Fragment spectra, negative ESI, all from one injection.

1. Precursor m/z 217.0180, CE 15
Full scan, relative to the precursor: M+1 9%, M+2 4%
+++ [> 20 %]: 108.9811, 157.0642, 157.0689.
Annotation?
Ion formula C8H9O5S-; adduct and structure open. A better scan would help confirm this. Much of the strong signal is not assigned to this ion. RT = 4.1 min

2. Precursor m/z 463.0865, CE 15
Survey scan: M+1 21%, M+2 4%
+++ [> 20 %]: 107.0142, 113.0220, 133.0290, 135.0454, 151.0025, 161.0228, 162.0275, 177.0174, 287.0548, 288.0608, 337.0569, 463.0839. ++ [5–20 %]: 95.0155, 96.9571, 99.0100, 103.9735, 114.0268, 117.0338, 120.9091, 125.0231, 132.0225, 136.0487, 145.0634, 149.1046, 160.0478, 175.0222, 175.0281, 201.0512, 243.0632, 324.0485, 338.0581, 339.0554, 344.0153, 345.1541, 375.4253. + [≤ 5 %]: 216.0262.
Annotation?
Tentative formulas, best first: C15H20N4O11P-, score 0.16. Precursor loses C6H8O6 to 287.0548. RT = 4.2 min

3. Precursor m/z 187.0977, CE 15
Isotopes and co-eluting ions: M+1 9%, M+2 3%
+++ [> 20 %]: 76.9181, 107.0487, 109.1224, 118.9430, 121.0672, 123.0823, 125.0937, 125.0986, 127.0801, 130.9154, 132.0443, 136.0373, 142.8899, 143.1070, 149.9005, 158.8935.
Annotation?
Best ion formula, uncertain: C9H15O4-. Much of the strong signal is not assigned to this ion. RT = 4.2 min

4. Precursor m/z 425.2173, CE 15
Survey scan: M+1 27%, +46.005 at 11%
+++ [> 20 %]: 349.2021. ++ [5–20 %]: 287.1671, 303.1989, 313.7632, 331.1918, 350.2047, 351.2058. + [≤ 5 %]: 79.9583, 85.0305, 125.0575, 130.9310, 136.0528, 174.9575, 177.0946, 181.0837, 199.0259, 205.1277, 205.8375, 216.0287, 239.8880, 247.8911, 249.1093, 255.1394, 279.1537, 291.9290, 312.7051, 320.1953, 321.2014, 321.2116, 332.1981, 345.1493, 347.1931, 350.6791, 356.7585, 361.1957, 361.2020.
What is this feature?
Best ion formula, uncertain: C22H33O8-. RT = 4.2 min.
Annotated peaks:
  287.1671 = C18H23O3-
  303.1989 = C19H27O3-
  331.1918 = C20H27O4- (C2H6O4 lost)
  349.2021 = C20H29O5- (C2H4O3 lost)

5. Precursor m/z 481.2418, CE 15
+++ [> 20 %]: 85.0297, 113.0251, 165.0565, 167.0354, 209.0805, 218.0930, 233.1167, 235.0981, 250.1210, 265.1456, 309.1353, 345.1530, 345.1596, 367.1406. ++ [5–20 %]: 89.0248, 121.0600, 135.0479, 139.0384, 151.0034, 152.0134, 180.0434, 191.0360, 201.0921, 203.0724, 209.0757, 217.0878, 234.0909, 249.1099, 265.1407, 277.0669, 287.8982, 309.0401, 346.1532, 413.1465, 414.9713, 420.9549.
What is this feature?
No annotation. The spectrum may be mixed. RT = 4.2 min

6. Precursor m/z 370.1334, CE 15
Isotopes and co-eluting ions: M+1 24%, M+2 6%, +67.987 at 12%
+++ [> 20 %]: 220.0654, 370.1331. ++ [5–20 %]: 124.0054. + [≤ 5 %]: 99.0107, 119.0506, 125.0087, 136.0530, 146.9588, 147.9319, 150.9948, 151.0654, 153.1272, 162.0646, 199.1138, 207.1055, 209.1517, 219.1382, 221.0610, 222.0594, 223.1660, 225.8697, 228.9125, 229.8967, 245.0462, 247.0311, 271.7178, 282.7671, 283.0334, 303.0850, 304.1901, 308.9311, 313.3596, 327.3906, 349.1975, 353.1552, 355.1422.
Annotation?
Tentative formulas, best first: C16H22FN3O4P-, score 0.70. The first would be C16H23FN3O4P as [M-H]-. RT = 4.4 min

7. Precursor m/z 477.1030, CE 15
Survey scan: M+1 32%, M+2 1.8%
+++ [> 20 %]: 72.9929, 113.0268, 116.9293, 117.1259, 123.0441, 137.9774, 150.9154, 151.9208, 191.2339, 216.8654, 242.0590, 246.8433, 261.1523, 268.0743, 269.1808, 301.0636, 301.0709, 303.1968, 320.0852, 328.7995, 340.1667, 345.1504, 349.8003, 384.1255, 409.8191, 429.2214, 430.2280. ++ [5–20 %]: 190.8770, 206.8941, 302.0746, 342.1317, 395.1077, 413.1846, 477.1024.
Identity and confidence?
Best ion formula, uncertain: C22H21O12-. Much of the strong signal is not assigned to this ion. RT = 4.5 min

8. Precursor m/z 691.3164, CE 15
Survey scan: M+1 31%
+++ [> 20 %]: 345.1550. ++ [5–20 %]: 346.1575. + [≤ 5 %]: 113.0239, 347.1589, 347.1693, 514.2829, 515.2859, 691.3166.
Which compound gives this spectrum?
The ion at 345.1550 would be the monomer if this is a proton-bound dimer. Tentative formulas, best first: C32H51O16-, score 0.53. The first would be C32H52O16 as [M-H]-. RT = 4.6 min

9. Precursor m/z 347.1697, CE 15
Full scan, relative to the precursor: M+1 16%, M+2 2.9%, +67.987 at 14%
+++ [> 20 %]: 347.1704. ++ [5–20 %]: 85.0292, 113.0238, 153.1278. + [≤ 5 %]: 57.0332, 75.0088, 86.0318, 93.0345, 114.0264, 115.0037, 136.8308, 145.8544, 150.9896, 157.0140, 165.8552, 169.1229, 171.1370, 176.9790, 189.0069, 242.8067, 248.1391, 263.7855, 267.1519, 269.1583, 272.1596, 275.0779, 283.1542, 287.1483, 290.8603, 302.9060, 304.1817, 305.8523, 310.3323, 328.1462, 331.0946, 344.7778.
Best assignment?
Best ion formula, uncertain: C16H27O8-. RT = 4.6 min.
Annotated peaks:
  57.0332 = C3H5O-
  75.0088 = C2H3O3-
  85.0292 = C4H5O2-
  93.0345 = C6H5O-
  113.0238 = C5H5O3-
  115.0037 = C4H3O4-
  150.9896 = C3H3O7-
  153.1278 = C10H17O-
  157.0140 = C6H5O5-
  169.1229 = C10H17O2-
  275.0779 = C11H15O8- (C5H12 lost)
  283.1542 = C15H23O5- (CH2O2 + H2O lost)
  287.1483 = C14H23O6- (C2H4O2 lost)
  347.1704 = C16H27O8- precursor

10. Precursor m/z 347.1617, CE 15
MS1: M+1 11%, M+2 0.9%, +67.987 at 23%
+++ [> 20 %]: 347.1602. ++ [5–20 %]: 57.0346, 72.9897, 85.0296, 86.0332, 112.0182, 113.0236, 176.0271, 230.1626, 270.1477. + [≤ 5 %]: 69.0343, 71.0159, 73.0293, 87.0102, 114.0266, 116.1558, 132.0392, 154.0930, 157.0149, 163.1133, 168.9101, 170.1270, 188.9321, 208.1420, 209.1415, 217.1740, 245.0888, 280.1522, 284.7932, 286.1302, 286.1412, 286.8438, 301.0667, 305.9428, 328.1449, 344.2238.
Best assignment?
Best ion formula, uncertain: C16H25O8-. What was isolated is the M+2 isotope of that ion. RT = 4.8 min

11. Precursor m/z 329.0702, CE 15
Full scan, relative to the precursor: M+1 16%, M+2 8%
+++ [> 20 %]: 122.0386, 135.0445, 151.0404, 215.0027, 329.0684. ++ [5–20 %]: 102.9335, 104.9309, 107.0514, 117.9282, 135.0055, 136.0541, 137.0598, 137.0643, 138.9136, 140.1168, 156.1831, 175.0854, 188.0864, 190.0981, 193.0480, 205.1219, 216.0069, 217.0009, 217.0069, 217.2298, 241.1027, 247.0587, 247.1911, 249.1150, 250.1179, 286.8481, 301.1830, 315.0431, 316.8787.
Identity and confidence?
Likely formula C14H18O7S ([M-H]-, ion C14H17O7S-). A better scan would help confirm this. RT = 5.0 min.
Annotated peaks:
  107.0514 = C7H7O-
  135.0445 = C8H7O2-
  137.0598 = C8H9O2-
  151.0404 = C8H7O3-
  205.1219 = C13H17O2-
  215.0027 = C8H7O5S-
  249.1150 = C14H17O4- (SO3 lost)
  329.0684 = C14H17O7S- precursor
Chance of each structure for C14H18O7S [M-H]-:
  delta-CEHC sulfate, Cc1cc(OS(=O)(=O)O)cc2c1OC(C)(CCC(=O)O)CC2: 0.34
  other: 0.66

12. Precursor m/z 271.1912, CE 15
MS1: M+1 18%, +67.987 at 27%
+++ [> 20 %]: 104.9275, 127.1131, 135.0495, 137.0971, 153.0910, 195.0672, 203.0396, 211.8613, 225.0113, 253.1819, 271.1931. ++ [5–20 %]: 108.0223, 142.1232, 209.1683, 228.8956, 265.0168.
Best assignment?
Best ion formula, uncertain: C15H27O4-. A better scan would help confirm this. Much of the strong signal is not assigned to this ion. RT = 5.6 min

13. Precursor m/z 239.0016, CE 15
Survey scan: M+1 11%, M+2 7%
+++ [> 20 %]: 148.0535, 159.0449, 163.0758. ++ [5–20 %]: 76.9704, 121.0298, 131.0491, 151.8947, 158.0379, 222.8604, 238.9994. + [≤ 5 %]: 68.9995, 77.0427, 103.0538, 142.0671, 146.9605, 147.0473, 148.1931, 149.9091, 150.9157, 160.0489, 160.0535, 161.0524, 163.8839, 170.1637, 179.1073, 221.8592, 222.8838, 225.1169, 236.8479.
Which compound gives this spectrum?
Likely formula C10H8O5S ([M-H]-, ion C10H7O5S-). Much of the strong signal is not assigned to this ion. RT = 5.7 min

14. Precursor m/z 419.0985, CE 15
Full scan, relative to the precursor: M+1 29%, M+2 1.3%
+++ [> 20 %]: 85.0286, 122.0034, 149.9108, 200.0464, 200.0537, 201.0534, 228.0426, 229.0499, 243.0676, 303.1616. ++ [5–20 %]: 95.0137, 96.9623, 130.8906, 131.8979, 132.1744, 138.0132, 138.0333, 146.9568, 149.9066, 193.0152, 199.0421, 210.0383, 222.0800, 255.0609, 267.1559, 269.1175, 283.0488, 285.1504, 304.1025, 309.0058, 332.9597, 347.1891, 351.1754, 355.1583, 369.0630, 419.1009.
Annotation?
Best ion formula, uncertain: C20H19O10-. RT = 5.7 min.
Annotated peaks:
  85.0286 = C4H5O2-
  95.0137 = C5H3O2-
  193.0152 = C9H5O5-
  229.0499 = C13H9O4-
  243.0676 = C14H11O4-
  269.1175 = C17H17O3-
  369.0630 = C19H13O8- (CH6O2 lost)
  419.1009 = C20H19O10- precursor

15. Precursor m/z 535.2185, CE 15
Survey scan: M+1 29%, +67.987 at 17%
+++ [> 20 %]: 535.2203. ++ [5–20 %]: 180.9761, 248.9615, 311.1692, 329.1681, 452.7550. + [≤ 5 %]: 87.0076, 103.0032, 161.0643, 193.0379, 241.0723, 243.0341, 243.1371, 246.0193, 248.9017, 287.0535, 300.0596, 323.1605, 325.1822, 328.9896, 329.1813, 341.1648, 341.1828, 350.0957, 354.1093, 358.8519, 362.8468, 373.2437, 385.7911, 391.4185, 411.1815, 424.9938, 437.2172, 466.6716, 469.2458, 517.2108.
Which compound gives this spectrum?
Precursor loses H2O to 517.2108. RT = 5.8 min

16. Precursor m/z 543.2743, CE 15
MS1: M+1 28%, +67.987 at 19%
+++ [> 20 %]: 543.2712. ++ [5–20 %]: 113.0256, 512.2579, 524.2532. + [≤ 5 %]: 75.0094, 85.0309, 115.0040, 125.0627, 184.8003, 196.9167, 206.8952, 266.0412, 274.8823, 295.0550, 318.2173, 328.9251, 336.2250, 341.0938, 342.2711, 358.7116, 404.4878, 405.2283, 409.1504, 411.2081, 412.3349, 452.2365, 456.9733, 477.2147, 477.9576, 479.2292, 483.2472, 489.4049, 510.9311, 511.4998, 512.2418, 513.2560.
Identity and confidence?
No annotation. RT = 6.0 min

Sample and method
MS platform: Waters SYNAPT G2-S
